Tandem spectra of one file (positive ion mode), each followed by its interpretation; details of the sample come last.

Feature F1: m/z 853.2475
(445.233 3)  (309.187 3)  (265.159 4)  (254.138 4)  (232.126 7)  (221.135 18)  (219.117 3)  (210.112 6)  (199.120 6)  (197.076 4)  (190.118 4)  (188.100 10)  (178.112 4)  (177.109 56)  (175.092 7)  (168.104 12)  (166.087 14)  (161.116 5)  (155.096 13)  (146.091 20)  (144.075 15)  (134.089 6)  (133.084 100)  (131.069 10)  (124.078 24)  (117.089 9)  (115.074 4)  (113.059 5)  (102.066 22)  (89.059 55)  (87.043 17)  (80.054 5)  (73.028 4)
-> Low-mass fragments fit 146.091 C5H12N3O2+, 89.059 C4H9O2+. Often a marker: 89.059 (polyethylene glycol unit); isomers are possible. It comes off at 5.5 min.

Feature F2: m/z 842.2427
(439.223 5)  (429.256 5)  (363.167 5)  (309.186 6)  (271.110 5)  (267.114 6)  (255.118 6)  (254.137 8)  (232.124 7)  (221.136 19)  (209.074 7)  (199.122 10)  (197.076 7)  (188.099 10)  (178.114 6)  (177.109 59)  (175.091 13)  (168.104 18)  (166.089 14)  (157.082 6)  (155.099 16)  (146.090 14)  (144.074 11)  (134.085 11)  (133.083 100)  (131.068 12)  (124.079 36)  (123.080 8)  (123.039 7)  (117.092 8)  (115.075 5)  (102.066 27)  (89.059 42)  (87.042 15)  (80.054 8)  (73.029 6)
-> Low-mass fragments fit 117.092 C6H13O2+, 89.059 C4H9O2+, 73.029 C3H5O2+. Often a marker: 89.059 (polyethylene glycol unit); isomers are possible. It comes off at 5.5 min.

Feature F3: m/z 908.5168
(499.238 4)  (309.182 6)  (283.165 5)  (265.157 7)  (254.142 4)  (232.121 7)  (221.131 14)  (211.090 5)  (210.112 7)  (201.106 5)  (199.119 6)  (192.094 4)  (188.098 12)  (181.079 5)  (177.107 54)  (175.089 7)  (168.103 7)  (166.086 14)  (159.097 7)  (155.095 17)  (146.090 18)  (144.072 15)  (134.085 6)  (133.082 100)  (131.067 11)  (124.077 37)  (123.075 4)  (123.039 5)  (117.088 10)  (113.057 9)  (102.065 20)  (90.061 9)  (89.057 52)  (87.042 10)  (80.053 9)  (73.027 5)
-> Low-mass fragments fit 124.077 C7H10NO+, 102.065 C3H8N3O+. It comes off at 5.5 min.

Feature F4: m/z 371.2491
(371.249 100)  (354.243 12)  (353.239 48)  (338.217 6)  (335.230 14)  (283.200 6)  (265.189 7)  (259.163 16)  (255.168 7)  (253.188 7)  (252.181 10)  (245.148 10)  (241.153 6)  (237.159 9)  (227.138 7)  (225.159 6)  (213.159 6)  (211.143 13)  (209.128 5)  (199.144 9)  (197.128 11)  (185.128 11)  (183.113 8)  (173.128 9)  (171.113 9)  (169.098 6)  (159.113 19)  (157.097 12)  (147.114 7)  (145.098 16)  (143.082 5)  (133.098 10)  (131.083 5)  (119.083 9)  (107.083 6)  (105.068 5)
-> Precursor loses H2O to 353.239, 2 H2O to 335.230. It comes off at 5.7 min.

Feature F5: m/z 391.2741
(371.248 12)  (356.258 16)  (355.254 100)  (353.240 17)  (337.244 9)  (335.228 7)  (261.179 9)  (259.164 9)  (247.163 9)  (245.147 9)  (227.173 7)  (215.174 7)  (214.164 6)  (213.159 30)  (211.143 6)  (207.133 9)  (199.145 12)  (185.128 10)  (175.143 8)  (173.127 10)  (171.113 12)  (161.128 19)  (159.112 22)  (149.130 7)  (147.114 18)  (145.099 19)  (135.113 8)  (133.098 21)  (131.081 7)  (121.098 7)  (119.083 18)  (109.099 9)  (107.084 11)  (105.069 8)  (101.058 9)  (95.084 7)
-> Precursor loses 2 H2O to 355.254. Low-mass fragments fit 131.081 C5H11N2O2+. It comes off at 5.8 min.

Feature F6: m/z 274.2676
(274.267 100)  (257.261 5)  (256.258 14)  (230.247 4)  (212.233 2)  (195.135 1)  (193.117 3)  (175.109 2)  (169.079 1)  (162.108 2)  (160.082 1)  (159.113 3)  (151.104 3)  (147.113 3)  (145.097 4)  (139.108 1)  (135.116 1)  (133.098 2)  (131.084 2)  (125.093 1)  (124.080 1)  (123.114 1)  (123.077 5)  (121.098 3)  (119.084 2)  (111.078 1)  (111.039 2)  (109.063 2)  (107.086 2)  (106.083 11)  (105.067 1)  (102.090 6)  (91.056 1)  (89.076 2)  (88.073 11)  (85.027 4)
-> Precursor loses H2O to 256.258. It comes off at 5.8 min.

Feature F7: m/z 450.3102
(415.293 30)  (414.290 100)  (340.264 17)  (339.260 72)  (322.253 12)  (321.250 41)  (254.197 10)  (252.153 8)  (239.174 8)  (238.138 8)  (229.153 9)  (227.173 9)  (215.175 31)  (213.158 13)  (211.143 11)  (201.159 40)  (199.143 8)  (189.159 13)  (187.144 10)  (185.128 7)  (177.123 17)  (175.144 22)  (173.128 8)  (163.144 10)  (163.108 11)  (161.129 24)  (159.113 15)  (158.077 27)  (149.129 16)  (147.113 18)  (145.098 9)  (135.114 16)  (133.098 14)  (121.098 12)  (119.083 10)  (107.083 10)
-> Precursor loses 2 H2O to 414.290. It comes off at 5.8 min.

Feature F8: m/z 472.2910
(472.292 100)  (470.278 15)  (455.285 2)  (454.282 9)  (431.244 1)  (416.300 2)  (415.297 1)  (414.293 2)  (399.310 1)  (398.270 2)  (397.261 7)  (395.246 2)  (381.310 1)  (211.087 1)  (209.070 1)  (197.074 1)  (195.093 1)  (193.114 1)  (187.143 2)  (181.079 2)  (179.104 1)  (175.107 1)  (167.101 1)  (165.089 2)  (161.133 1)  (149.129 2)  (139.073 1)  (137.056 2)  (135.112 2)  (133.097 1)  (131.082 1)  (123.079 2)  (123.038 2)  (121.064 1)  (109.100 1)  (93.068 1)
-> Precursor loses H2O to 454.282, C2H5NO2 to 397.261. Low-mass fragments fit 135.112 C5H15N2O2+. It comes off at 5.9 min.

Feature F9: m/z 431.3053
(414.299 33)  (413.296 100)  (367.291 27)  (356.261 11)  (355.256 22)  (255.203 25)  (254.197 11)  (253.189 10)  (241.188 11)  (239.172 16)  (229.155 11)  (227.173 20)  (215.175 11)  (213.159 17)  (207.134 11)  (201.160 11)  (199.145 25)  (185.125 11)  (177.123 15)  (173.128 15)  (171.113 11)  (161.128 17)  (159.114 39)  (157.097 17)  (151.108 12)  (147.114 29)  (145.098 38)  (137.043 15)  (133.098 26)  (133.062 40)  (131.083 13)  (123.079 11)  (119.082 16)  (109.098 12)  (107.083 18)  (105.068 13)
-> Precursor loses H2O to 413.296, CH2O2 + H2O to 367.291. It comes off at 6.0 min.

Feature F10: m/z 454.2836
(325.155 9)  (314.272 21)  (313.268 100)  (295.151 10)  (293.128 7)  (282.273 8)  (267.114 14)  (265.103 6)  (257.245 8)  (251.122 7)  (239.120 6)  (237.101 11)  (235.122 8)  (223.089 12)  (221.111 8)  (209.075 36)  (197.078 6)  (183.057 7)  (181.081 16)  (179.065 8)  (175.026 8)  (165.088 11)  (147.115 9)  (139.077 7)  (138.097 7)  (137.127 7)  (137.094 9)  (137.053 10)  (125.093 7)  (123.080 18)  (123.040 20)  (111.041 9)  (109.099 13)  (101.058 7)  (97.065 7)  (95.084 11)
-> Precursor loses C2H8NO4P to 313.268. It comes off at 6.9 min.

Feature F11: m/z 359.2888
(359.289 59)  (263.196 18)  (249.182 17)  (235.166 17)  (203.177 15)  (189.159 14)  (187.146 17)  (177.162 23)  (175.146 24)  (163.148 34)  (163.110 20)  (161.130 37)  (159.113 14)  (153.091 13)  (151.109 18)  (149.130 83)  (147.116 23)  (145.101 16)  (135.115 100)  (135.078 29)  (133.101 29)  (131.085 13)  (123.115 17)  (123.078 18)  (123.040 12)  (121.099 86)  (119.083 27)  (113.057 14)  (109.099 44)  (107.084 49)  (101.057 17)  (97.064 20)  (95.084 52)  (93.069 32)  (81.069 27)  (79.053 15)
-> Unknown. It comes off at 7.4 min.

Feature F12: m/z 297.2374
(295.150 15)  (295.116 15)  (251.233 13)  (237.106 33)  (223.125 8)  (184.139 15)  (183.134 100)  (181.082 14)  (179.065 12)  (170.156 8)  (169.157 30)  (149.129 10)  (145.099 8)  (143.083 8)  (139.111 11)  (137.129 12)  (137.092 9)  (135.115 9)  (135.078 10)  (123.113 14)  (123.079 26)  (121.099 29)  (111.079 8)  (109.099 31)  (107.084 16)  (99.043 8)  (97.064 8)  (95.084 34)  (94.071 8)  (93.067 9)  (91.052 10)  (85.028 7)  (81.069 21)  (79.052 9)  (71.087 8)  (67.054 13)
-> Precursor loses CH2O2 to 251.233. Low-mass fragments fit 71.087 C5H11+. It comes off at 7.5 min.

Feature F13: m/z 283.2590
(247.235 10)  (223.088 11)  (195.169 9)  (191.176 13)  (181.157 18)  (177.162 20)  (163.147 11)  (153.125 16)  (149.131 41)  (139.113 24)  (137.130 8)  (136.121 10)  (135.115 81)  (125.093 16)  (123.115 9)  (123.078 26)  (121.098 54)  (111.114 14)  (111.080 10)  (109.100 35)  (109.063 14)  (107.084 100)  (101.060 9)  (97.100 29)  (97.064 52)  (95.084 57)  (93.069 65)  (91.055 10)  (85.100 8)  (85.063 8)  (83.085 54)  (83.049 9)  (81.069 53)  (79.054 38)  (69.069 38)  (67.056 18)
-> Low-mass fragments fit 83.085 C6H11+, 69.069 C5H9+, 67.056 C5H7+. It comes off at 7.6 min.

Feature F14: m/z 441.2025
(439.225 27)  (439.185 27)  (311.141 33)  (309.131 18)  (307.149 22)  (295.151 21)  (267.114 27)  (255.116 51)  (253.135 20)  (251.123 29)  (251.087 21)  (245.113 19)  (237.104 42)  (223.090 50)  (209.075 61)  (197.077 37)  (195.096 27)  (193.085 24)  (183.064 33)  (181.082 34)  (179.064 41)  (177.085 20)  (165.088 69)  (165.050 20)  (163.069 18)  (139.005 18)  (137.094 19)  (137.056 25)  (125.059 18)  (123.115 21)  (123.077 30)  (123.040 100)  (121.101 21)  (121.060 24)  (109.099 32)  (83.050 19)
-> No confident match or formula. It comes off at 8.0 min.

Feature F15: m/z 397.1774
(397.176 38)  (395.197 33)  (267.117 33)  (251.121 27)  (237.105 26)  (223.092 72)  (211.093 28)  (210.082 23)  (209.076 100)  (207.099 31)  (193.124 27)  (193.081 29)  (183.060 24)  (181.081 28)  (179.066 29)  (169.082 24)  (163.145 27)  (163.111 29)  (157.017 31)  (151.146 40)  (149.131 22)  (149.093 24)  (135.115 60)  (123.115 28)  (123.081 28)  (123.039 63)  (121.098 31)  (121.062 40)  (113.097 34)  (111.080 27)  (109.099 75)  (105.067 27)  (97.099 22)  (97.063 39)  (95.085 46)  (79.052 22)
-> Precursor loses C6H10O4 to 251.121. Low-mass fragments fit 113.097 C7H13O+. It comes off at 8.0 min.

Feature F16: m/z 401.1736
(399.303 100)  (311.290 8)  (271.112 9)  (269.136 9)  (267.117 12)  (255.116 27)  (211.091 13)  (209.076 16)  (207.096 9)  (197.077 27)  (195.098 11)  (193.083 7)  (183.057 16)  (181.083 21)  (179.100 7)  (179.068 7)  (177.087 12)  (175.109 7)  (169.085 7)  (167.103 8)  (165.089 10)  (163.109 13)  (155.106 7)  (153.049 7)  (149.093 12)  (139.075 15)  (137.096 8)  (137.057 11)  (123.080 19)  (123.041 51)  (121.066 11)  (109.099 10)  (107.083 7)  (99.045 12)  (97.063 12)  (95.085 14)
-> Precursor loses C6H10O4 to 255.116. It comes off at 8.1 min.

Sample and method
Organism or sample type: Homo sapiens
Instrument: maXis
Preparation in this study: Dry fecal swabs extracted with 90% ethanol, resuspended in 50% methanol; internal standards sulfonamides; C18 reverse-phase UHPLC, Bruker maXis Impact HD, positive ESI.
Material: feces (swab extract)
Method: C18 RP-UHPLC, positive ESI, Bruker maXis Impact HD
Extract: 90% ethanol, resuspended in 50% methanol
Study: feeding study
Keywords: human, fecal, swab wash test
